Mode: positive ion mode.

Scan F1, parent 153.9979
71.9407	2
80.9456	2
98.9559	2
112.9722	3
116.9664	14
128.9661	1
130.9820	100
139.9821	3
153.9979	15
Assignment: Likely inorganic or metal-containing ion. It comes off at 4.3 min.

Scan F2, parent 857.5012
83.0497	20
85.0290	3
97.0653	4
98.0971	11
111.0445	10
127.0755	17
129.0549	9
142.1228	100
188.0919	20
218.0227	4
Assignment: Tentative composition C43H73N2O15+. It comes off at 4.7 min.
Peaks:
83.0497 C5H7O+
98.0971 C6H12N+
111.0445 C6H7O2+
127.0755 C7H11O2+
129.0549 C6H9O3+
142.1228 C8H16NO+
188.0919 C8H14NO4+

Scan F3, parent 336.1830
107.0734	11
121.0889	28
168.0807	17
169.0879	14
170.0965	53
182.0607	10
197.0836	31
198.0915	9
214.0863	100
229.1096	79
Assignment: Small ions: 170.0965 C12H12N+. It comes off at 4.9 min.

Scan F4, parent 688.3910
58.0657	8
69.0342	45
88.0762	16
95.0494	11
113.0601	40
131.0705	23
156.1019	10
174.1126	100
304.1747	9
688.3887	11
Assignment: Likely formula C34H57NO13 ([M+H]+, ion C34H58NO13+). It comes off at 4.3 min.
Peaks:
58.0657 C3H8N+
69.0342 C4H5O+
88.0762 C4H10NO+
95.0494 C6H7O+
113.0601 C6H9O2+
131.0705 C6H11O3+
156.1019 C8H14NO2+
174.1126 C8H16NO3+
688.3887 C34H58NO13+ (precursor)

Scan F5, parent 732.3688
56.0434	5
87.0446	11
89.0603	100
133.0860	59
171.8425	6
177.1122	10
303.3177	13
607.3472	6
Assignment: Tentatively O=S(=O)(O)OCCOCCOCCOCCOCCOCCOCCOCCOCCOCCOCCOCCOCCOCCO (C28H58O18S, [M+NH4]+). It comes off at 4.4 min.
Peaks:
87.0446 C4H7O2+
89.0603 C4H9O2+
133.0860 C6H13O3+
177.1122 C8H17O4+
Chance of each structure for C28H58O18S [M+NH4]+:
O=S(=O)(O)OCCOCCOCCOCCOCCOCCOCCOCCOCCOCCOCCOCCOCCOCCO 0.66
none of these 0.34

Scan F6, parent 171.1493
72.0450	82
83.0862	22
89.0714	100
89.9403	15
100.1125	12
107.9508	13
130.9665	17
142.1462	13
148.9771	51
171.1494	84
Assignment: Likely formula C9H18N2O ([M+H]+, ion C9H19N2O+). It comes off at 4.7 min.
Peaks:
72.0450 C3H6NO+ (loss of C6H13N)
83.0862 C6H11+ (loss of C3H8N2O)
89.0714 C3H9N2O+ (loss of C6H10)
100.1125 C6H14N+ (loss of C3H5NO)
171.1494 C9H19N2O+ (precursor)
Chance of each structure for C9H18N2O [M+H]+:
3-Cyclohexyl-1,1-dimethylurea, CN(C)C(=O)NC1CCCCC1 0.49
none of these 0.51

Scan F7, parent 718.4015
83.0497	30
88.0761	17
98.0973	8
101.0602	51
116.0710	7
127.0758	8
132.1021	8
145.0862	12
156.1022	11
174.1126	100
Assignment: [M+H]+ of C35H59NO14; a weak lead is COC1C(O)CC(=O)OC(C)C(O)C=CC=CC(O)C(C)CC(CC=O)C1OC1OC(C)C(OC2CC(C)(O)C(O)C(C)O2)C(N(C)C)C1O or something close to it. It comes off at 4.3 min.
Peaks:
83.0497 C5H7O+
88.0761 C4H10NO+
98.0973 C6H12N+
101.0602 C5H9O2+
116.0710 C5H10NO2+
127.0758 C7H11O2+
132.1021 C6H14NO2+
145.0862 C7H13O3+
156.1022 C8H14NO2+
174.1126 C8H16NO3+
Chance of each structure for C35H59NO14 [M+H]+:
COC1C(O)CC(=O)OC(C)C(O)C=CC=CC(O)C(C)CC(CC=O)C1OC1OC(C)C(OC2CC(C)(O)C(O)C(C)O2)C(N(C)C)C1O 0.35
none of these 0.65

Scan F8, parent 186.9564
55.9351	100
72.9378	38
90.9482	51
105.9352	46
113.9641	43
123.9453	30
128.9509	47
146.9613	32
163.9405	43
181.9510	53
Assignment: Likely inorganic or metal-containing ion. It comes off at 4.7 min.

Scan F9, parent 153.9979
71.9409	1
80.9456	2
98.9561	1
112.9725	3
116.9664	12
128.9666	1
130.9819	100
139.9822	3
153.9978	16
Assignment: Likely inorganic or metal-containing ion. It comes off at 4.9 min.

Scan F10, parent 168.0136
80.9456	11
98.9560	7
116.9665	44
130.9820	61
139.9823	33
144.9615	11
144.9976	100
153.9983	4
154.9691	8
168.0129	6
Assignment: Likely inorganic or metal-containing ion. It comes off at 4.2 min.

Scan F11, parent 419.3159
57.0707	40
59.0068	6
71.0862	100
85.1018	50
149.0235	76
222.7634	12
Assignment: Likely formula C26H42O4 ([M+H]+, ion C26H43O4+). Likely class: Benzene and substituted derivatives. It comes off at 4.3 min.
Peaks:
57.0707 C4H9+
71.0862 C5H11+
85.1018 C6H13+
149.0235 C8H5O3+
Chance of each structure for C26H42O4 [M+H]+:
Diisononyl phthalate, CC(C)CCCCCCOC(=O)c1ccccc1C(=O)OCCCCCCC(C)C 0.30
Bis(3,5,5-trimethylhexyl) phthalate, CC(CCOC(=O)c1ccccc1C(=O)OCCC(C)CC(C)(C)C)CC(C)(C)C 0.05
bis(2,4-dimethylheptyl) benzene-1,2-dicarboxylate, CCCC(C)CC(C)COC(=O)c1ccccc1C(=O)OCC(C)CC(C)CCC 0.03
none of these 0.62

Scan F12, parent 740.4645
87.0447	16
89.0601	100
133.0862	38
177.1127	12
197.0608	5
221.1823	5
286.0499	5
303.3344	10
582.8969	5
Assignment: [M+NH4]+ of C32H66O17, probably HO-PEG16-OH, OCCOCCOCCOCCOCCOCCOCCOCCOCCOCCOCCOCCOCCOCCOCCOCCO. Likely class: Organooxygen compounds. It comes off at 4.3 min.
Peaks:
87.0447 C4H7O2+
89.0601 C4H9O2+
133.0862 C6H13O3+
177.1127 C8H17O4+
197.0608 C13H9O2+
Chance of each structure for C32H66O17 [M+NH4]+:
HO-PEG16-OH, OCCOCCOCCOCCOCCOCCOCCOCCOCCOCCOCCOCCOCCOCCOCCOCCO 0.82
none of these 0.18

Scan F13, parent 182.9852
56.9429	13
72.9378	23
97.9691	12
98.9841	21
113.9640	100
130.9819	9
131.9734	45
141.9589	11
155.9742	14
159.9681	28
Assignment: Likely inorganic or metal-containing ion. It comes off at 4.5 min.

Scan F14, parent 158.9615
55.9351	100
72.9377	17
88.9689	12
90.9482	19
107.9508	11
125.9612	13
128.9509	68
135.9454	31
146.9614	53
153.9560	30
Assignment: Likely inorganic or metal-containing ion. It comes off at 4.6 min.

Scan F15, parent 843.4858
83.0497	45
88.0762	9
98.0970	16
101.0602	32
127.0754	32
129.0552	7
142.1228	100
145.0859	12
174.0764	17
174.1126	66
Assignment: Likely formula C42H70N2O15 ([M+H]+, ion C42H71N2O15+). It comes off at 4.4 min.
Peaks:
83.0497 C5H7O+
88.0762 C4H10NO+
98.0970 C6H12N+
101.0602 C5H9O2+
127.0754 C7H11O2+
129.0552 C6H9O3+
142.1228 C8H16NO+
145.0859 C7H13O3+
174.0764 C7H12NO4+
174.1126 C8H16NO3+

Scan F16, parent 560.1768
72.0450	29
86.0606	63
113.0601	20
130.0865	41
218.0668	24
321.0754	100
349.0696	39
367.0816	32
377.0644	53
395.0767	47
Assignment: [M+H]+ of C27H29NO12; a weak lead is COc1cccc2c1C(=O)c1c(O)c3c(c(O)c1C2=O)CC(O)(C(=O)C(O)O)CC3OC1CC(N)C(O)C(C)O1 or something close to it. Likely class: Anthracyclines. It comes off at 4.8 min.
Peaks:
72.0450 C3H6NO+
86.0606 C4H8NO+
113.0601 C6H9O2+
130.0865 C6H12NO2+
218.0668 C8H12NO6+
321.0754 C19H13O5+
367.0816 C20H15O7+
395.0767 C21H15O8+
Chance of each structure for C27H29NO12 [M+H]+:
COc1cccc2c1C(=O)c1c(O)c3c(c(O)c1C2=O)CC(O)(C(=O)C(O)O)CC3OC1CC(N)C(O)C(C)O1 0.23
COc1cccc2c1C(=O)c1c(O)c3c(c(O)c1C2=O)CC(O)(C(=O)CO)CC3(O)OC1CC(N)C(O)C(C)O1 0.04
none of these 0.73

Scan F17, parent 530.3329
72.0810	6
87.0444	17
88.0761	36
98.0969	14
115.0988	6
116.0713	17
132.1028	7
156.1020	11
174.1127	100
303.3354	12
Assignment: Tentative composition C27H48NO9+. It comes off at 4.3 min.
Peaks:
72.0810 C4H10N+
87.0444 C4H7O2+
88.0761 C4H10NO+
98.0969 C6H12N+
116.0713 C5H10NO2+
132.1028 C6H14NO2+
156.1020 C8H14NO2+
174.1127 C8H16NO3+

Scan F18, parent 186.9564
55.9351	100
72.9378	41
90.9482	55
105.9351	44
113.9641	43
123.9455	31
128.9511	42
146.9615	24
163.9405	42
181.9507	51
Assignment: Likely inorganic or metal-containing ion. It comes off at 4.3 min.

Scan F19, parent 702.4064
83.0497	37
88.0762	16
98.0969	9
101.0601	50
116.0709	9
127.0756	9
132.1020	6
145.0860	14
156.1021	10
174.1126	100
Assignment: [M+H]+ of C35H59NO13, probably Turimycin, COC1C(O)CC(=O)OC(C)CC=CC=CC(O)C(C)CC(CC=O)C1OC1OC(C)C(OC2CC(C)(O)C(O)C(C)O2)C(N(C)C)C1O. Likely class: Organooxygen compounds. It comes off at 4.5 min.
Peaks:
83.0497 C5H7O+
88.0762 C4H10NO+
98.0969 C6H12N+
101.0601 C5H9O2+
116.0709 C5H10NO2+
127.0756 C7H11O2+
132.1020 C6H14NO2+
145.0860 C7H13O3+
156.1021 C8H14NO2+
174.1126 C8H16NO3+
Chance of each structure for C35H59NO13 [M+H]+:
Turimycin, COC1C(O)CC(=O)OC(C)CC=CC=CC(O)C(C)CC(CC=O)C1OC1OC(C)C(OC2CC(C)(O)C(O)C(C)O2)C(N(C)C)C1O 0.78
none of these 0.22

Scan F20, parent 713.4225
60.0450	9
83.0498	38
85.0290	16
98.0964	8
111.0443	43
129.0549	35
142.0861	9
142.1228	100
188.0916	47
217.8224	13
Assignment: Tentative composition C36H61N2O12+. It comes off at 4.7 min.
Peaks:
60.0450 C2H6NO+
83.0498 C5H7O+
85.0290 C4H5O2+
98.0964 C6H12N+
111.0443 C6H7O2+
129.0549 C6H9O3+
142.0861 C7H12NO2+
142.1228 C8H16NO+
188.0916 C8H14NO4+

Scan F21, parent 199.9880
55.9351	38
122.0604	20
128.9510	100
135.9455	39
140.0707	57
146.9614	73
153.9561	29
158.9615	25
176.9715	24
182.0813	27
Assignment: Likely inorganic or metal-containing ion. It comes off at 4.9 min.

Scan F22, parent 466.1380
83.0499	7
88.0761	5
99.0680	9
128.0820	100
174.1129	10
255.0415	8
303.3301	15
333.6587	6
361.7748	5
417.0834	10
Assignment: Small ions: 174.1129 C8H16NO3+, 128.0820 C5H10N3O+, 88.0761 C4H10NO+. It comes off at 4.3 min.

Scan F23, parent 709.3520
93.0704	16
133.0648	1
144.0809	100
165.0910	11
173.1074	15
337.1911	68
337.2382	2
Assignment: Small ions: 173.1074 C11H13N2+, 144.0809 C10H10N+, 93.0704 C7H9+. It comes off at 4.6 min.

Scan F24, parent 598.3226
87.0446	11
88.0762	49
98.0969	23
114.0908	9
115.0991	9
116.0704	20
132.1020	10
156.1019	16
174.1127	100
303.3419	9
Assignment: [M+H]+ of C30H47NO11; a weak lead is COC1C(OC(C)=O)CC(=O)OC(C)CC=CC=CC(=O)C(C)CC(CC=O)C1OC1OC(C)C(O)C(N(C)C)C1O or something close to it. Likely class: Organooxygen compounds. It comes off at 4.4 min.
Peaks:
87.0446 C4H7O2+
88.0762 C4H10NO+
98.0969 C6H12N+
114.0908 C6H12NO+
116.0704 C5H10NO2+
132.1020 C6H14NO2+
156.1019 C8H14NO2+
174.1127 C8H16NO3+
Chance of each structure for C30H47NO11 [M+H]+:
COC1C(OC(C)=O)CC(=O)OC(C)CC=CC=CC(=O)C(C)CC(CC=O)C1OC1OC(C)C(O)C(N(C)C)C1O 0.41
none of these 0.59

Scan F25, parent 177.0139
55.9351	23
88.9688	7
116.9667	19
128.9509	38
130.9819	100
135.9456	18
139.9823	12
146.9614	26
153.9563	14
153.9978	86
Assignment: Likely inorganic or metal-containing ion. It comes off at 4.6 min.

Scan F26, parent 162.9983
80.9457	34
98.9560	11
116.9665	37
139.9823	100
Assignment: Likely inorganic or metal-containing ion. It comes off at 4.3 min.

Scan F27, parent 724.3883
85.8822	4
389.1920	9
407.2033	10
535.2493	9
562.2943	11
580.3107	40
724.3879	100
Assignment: Tentatively Turimycin, COC1C(O)CC(=O)OC(C)CC=CC=CC(O)C(C)CC(CC=O)C1OC1OC(C)C(OC2CC(C)(O)C(O)C(C)O2)C(N(C)C)C1O (C35H59NO13, [M+Na]+). Likely class: Organooxygen compounds. It comes off at 4.5 min.
Peaks:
580.3107 C28H47NNaO10+
724.3879 C35H59NNaO13+ (precursor)
Chance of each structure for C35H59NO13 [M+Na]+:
Turimycin, COC1C(O)CC(=O)OC(C)CC=CC=CC(O)C(C)CC(CC=O)C1OC1OC(C)C(OC2CC(C)(O)C(O)C(C)O2)C(N(C)C)C1O 0.68
COC1C(O)CC(=O)OC(C)CC=CC=CC(O)C(C)CC(C(C)=O)C1OC1OC(C)C(OC2CC(C)(O)C(O)C(C)O2)C(N(C)C)C1O 0.03
none of these 0.29

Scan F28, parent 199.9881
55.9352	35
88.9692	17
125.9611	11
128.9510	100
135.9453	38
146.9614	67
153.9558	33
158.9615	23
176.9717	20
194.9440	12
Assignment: Likely inorganic or metal-containing ion. It comes off at 4.3 min.

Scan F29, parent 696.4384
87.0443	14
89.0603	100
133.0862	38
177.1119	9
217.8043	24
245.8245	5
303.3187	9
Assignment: [M+NH4]+ of C30H62O16, probably HO-PEG15-OH, OCCOCCOCCOCCOCCOCCOCCOCCOCCOCCOCCOCCOCCOCCOCCO. Likely class: Organooxygen compounds. It comes off at 4.2 min.
Peaks:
87.0443 C4H7O2+
89.0603 C4H9O2+
133.0862 C6H13O3+
177.1119 C8H17O4+
Chance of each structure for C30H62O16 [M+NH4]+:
HO-PEG15-OH, OCCOCCOCCOCCOCCOCCOCCOCCOCCOCCOCCOCCOCCOCCOCCO 0.87
none of these 0.13

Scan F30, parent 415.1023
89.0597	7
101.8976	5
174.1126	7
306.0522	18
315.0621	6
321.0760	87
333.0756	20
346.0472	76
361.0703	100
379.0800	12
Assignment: [M+H]+ of C21H18O9, probably Adriamycinone, COc1cccc2c1C(=O)c1c(O)c3c(c(O)c1C2=O)CC(O)(C(=O)CO)CC3O. Likely class: Naphthacenes. It comes off at 4.8 min.
Peaks:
89.0597 C4H9O2+
306.0522 C18H10O5+•
321.0760 C19H13O5+ (loss of C2H6O4)
333.0756 C20H13O5+ (loss of CH6O4)
361.0703 C21H13O6+ (loss of 3 H2O)
Chance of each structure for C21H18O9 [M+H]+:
Adriamycinone, COc1cccc2c1C(=O)c1c(O)c3c(c(O)c1C2=O)CC(O)(C(=O)CO)CC3O 0.79
none of these 0.21

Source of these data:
Mass spectrometer: Q Exactive HF
Preparation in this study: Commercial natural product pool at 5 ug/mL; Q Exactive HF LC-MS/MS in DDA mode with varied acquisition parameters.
This injection: method: DDA, Top 3; material: commercial natural products pool; dose: 5 ug/mL
Project: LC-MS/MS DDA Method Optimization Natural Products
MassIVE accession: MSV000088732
